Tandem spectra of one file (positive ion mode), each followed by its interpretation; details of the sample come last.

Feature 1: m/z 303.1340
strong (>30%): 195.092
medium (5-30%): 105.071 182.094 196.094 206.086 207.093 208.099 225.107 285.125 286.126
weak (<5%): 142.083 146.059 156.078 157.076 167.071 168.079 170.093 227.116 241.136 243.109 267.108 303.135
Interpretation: C16H19N2O4+; most likely C16H18N2O4 as [M+H]+. No structure assigned. This scan alone may not settle the call. tR 3.3 min.
Fragment ions: 303.135 C16H19N2O4+ (precursor) | 207.093 C14H11N2+ loss of C2H8O4 | 195.092 C13H11N2+ | 182.094 C10H14O3+• | 167.071 C9H11O3+

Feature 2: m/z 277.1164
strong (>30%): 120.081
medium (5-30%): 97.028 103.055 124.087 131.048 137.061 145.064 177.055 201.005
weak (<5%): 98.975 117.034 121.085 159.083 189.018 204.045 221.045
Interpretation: By mass alone: 124.087 C6H10N3+, 120.081 C8H10N+. Formula: undetermined. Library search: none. tR 3.6 min.

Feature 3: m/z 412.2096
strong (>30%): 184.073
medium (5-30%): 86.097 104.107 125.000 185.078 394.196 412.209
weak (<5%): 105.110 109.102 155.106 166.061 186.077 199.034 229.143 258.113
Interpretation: A weak lead: LPC 9:1;O, C17H34NO8P, [M+H]+. tR 3.8 min.
Fragment ions: 412.209 C17H35NO8P+ (precursor) | 229.143 C12H21O4+ | 184.073 C5H15NO4P+ | 125.000 C2H6O4P+ | 109.102 C8H13+ | 104.107 C5H14NO+ | 86.097 C5H12N+

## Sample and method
Source given for the study: food metagenome
MS platform: maXis
Preparation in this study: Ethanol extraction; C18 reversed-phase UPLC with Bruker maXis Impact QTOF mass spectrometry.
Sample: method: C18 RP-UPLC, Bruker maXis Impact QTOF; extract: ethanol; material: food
Dataset: ONR - Human Diet - QTOF
